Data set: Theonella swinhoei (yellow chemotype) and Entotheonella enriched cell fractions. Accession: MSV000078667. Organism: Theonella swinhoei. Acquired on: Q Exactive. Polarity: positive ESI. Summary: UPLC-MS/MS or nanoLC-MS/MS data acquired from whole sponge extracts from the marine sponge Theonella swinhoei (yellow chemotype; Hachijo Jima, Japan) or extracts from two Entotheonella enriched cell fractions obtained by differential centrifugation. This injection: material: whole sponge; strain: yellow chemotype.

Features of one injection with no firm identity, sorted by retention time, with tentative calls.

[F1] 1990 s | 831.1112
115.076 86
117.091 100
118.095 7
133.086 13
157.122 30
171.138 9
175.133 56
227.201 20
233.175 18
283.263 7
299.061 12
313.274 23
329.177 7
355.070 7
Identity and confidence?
Small ions: 117.091 C6H13O2+, 115.076 C6H11O2+.

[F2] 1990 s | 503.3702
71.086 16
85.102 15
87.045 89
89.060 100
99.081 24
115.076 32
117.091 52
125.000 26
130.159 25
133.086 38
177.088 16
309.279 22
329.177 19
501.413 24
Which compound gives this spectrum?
Small ions: 117.091 C6H13O2+, 89.060 C4H9O2+, 87.045 C4H7O2+. Possible markers: 89.060 (polyethylene glycol unit).

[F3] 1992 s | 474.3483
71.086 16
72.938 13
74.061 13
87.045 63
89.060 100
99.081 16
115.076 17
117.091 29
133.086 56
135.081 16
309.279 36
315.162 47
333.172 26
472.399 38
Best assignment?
Small ions: 117.091 C6H13O2+, 89.060 C4H9O2+, 87.045 C4H7O2+. Possible markers: 89.060 (polyethylene glycol unit).

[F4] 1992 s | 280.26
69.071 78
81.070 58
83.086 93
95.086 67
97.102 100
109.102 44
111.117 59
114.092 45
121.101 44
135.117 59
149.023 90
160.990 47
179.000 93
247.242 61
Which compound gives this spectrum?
Small ions: 69.071 C5H9+.

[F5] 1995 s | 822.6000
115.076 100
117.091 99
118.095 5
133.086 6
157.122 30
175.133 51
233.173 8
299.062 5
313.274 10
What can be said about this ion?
Small ions: 117.091 C6H13O2+, 115.076 C6H11O2+.

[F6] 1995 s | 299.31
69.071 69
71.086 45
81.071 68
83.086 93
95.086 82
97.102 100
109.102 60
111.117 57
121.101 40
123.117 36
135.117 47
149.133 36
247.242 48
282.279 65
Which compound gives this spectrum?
Small ions: 97.102 C7H13+, 95.086 C7H11+, 83.086 C6H11+.

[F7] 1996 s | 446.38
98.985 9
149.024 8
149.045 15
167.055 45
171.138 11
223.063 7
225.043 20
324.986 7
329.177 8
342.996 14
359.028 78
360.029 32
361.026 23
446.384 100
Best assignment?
Reads as siloxane background ion. Estimated probability 0.95.

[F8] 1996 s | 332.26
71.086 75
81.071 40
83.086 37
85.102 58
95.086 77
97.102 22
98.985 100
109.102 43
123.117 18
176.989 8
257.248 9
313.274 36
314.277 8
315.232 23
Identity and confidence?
Small ions: 95.086 C7H11+, 85.102 C6H13+, 71.086 C5H11+.

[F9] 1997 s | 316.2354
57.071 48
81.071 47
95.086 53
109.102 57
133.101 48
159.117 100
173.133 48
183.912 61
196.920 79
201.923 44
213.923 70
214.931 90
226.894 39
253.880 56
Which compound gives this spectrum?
Small ions: 109.102 C8H13+, 95.086 C7H11+, 81.071 C6H9+.

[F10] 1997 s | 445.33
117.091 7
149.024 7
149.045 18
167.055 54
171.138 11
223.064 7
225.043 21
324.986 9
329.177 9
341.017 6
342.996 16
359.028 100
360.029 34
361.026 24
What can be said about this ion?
Reads as siloxane background ion. Estimated probability 0.95.

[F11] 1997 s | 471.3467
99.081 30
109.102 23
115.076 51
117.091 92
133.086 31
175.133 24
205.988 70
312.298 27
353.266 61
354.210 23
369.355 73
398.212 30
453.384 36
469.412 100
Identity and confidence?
Small ions: 117.091 C6H13O2+, 115.076 C6H11O2+, 99.081 C6H11O+.

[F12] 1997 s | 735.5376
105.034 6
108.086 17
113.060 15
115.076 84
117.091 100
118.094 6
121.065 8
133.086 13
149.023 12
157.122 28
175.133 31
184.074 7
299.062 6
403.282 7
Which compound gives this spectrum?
Small ions: 117.091 C6H13O2+, 115.076 C6H11O2+, 113.060 C6H9O2+.

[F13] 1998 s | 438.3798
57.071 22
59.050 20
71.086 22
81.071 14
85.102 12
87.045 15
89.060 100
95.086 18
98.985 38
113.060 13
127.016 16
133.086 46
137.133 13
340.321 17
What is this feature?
Small ions: 89.060 C4H9O2+, 71.086 C5H11+, 59.050 C3H7O+. Possible markers: 89.060 (polyethylene glycol unit).

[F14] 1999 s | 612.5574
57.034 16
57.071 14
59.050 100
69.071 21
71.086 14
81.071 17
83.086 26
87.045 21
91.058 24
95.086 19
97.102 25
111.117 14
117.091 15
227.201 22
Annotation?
Small ions: 97.102 C7H13+, 83.086 C6H11+, 59.050 C3H7O+.

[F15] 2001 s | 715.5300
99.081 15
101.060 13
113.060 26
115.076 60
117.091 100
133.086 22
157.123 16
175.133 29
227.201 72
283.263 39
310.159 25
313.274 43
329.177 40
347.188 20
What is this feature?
Small ions: 117.091 C6H13O2+, 115.076 C6H11O2+, 113.060 C6H9O2+.

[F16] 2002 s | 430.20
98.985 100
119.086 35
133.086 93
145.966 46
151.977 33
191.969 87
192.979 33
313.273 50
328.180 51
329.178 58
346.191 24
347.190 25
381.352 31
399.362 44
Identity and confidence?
Small ions: 119.086 C9H11+.

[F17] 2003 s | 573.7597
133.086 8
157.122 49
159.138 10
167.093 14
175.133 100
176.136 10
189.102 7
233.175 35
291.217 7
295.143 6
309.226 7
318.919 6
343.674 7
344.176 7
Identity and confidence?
Small ions: 159.138 C9H19O2+.

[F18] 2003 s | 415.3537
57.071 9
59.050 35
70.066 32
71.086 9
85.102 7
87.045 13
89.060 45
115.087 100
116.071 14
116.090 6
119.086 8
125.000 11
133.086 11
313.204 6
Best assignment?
Small ions: 115.087 C5H11N2O+, 89.060 C4H9O2+, 59.050 C3H7O+. Possible markers: 89.060 (polyethylene glycol unit).

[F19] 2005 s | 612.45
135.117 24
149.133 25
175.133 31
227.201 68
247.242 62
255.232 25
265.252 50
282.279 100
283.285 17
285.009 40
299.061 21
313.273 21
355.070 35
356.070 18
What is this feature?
Unknown.

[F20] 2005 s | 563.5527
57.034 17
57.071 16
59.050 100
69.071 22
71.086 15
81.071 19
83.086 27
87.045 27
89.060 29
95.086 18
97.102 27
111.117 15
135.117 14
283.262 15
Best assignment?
Small ions: 89.060 C4H9O2+, 83.086 C6H11+, 59.050 C3H7O+. Possible markers: 89.060 (polyethylene glycol unit).

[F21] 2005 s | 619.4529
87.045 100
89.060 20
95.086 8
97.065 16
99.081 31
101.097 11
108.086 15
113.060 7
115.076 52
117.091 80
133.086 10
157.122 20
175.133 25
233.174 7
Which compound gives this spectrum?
Small ions: 117.091 C6H13O2+, 115.076 C6H11O2+, 87.045 C4H7O2+.

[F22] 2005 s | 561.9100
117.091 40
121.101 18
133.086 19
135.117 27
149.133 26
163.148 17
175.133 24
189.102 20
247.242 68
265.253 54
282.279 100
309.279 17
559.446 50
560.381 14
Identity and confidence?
Small ions: 135.117 C10H15+, 121.101 C9H13+, 117.091 C6H13O2+.

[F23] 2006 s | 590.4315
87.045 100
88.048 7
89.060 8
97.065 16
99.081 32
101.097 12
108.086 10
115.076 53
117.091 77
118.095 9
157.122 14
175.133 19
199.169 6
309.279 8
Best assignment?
Small ions: 117.091 C6H13O2+, 115.076 C6H11O2+, 87.045 C4H7O2+.

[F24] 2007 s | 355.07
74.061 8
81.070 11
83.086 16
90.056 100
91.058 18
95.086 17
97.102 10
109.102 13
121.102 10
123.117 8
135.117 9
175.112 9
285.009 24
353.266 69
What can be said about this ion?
Small ions: 95.086 C7H11+, 90.056 C3H8NO2+, 83.086 C6H11+.

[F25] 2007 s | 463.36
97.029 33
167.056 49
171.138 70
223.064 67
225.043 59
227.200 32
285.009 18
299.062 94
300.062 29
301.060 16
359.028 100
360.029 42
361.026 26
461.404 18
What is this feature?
Reads as siloxane background ion. Estimated probability 0.95.

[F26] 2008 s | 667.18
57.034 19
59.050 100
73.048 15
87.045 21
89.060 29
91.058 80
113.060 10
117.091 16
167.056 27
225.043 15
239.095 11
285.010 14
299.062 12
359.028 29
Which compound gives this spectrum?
Small ions: 89.060 C4H9O2+, 87.045 C4H7O2+, 59.050 C3H7O+. Possible markers: 89.060 (polyethylene glycol unit).

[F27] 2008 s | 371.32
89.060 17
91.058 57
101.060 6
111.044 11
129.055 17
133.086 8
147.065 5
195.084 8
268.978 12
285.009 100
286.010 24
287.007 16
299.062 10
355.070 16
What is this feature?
Reads as siloxane background ion. Estimated probability 0.95.

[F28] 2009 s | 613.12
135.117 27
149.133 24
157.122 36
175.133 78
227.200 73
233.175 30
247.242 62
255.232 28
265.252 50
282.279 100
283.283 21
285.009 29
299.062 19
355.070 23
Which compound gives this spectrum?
Unassigned.

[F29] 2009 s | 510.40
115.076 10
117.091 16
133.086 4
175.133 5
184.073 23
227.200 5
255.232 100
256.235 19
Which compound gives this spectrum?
Small ions: 117.091 C6H13O2+, 115.076 C6H11O2+.
